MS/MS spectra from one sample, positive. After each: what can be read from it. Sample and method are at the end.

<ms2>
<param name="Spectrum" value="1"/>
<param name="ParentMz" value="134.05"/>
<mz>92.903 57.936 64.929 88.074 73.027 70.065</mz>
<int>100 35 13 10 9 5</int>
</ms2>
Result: Reads as inorganic or metal-containing ion. (p = 0.80). Elutes at 537 s.

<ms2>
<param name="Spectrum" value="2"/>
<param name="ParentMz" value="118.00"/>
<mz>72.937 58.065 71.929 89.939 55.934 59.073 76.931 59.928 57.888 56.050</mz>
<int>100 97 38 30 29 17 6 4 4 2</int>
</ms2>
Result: Reads as inorganic or metal-containing ion. (p = 0.80). Elutes at 535 s.

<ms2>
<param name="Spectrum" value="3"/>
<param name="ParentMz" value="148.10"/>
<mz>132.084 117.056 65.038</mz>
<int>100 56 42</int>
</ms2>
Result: Reads as inorganic or metal-containing ion. This scan alone may not settle the call. (p = 0.78). Elutes at 534 s.

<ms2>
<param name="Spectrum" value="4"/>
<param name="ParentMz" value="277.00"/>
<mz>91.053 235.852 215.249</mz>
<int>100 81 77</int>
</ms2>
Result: Reads as inorganic or metal-containing ion. This scan alone may not settle the call. (p = 0.78). Elutes at 535 s.

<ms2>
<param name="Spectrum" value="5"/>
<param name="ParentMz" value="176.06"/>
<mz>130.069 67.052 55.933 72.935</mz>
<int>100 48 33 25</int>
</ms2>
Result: Reads as inorganic or metal-containing ion. This scan alone may not settle the call. (p = 0.78). Elutes at 536 s.

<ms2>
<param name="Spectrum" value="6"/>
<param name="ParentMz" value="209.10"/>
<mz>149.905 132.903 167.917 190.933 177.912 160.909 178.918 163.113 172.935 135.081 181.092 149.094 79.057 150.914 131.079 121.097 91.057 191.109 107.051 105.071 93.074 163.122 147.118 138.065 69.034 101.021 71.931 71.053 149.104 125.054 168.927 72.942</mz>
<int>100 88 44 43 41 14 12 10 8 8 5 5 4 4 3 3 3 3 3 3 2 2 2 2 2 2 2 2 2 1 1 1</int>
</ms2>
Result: Reads as inorganic or metal-containing ion. (p = 0.80). Elutes at 536 s.

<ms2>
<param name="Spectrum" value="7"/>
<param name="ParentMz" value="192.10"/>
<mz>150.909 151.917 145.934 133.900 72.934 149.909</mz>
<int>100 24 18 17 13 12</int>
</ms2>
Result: Reads as inorganic or metal-containing ion. This scan alone may not settle the call. (p = 0.78). Elutes at 534 s.

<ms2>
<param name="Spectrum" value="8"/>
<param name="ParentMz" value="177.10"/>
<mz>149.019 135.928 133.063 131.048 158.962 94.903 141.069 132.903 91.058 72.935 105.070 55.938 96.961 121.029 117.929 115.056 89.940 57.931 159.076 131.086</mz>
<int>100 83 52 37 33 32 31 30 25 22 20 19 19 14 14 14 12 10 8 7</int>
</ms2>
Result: Reads as inorganic or metal-containing ion. This scan alone may not settle the call. (p = 0.78). Elutes at 535 s.

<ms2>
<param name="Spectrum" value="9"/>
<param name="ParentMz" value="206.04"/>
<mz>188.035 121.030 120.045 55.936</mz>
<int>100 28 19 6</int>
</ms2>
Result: Reads as inorganic or metal-containing ion. This scan alone may not settle the call. (p = 0.78). Elutes at 534 s.

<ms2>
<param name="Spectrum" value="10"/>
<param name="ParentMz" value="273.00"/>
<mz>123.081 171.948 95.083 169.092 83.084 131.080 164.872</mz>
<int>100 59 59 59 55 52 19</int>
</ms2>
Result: Reads as inorganic or metal-containing ion. This scan alone may not settle the call. (p = 0.78). Elutes at 536 s.

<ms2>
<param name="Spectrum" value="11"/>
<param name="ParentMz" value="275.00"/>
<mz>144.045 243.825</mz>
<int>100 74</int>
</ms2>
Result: Reads as inorganic or metal-containing ion. This scan alone may not settle the call. (p = 0.78). Elutes at 536 s.

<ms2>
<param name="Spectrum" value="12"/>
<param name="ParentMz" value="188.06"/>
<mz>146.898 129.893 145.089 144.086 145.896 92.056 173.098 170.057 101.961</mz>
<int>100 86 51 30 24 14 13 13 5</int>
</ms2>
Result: Reads as inorganic or metal-containing ion. This scan alone may not settle the call. (p = 0.78). Elutes at 537 s.

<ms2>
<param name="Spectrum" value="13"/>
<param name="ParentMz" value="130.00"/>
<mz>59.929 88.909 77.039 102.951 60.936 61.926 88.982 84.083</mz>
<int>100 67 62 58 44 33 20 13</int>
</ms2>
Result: Reads as inorganic or metal-containing ion. (p = 0.80). Elutes at 535 s.

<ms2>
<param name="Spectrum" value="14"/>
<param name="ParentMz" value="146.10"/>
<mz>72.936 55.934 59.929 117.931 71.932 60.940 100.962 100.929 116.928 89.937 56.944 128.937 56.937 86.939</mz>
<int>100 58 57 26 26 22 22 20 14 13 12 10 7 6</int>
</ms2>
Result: Reads as inorganic or metal-containing ion. (p = 0.80). Elutes at 535 s.

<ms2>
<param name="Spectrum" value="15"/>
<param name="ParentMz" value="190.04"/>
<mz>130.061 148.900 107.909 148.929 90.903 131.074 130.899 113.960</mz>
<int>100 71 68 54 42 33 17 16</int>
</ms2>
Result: Reads as inorganic or metal-containing ion. This scan alone may not settle the call. (p = 0.78). Elutes at 537 s.

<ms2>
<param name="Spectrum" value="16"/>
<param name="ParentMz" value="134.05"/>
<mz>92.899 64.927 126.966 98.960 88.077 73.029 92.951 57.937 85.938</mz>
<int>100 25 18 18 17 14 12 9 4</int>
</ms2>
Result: Reads as inorganic or metal-containing ion. (p = 0.80). Elutes at 534 s.

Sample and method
Organism: Mus musculus
MS platform: ABI Sciex 5600 TripleTOF
Preparation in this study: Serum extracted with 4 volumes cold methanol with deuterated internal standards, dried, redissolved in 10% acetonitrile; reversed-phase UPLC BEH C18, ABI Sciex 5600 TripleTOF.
Run details: treatment: none (chow diet); genotype: Ahr heterozygous (Ahr+/-); material: serum
Study: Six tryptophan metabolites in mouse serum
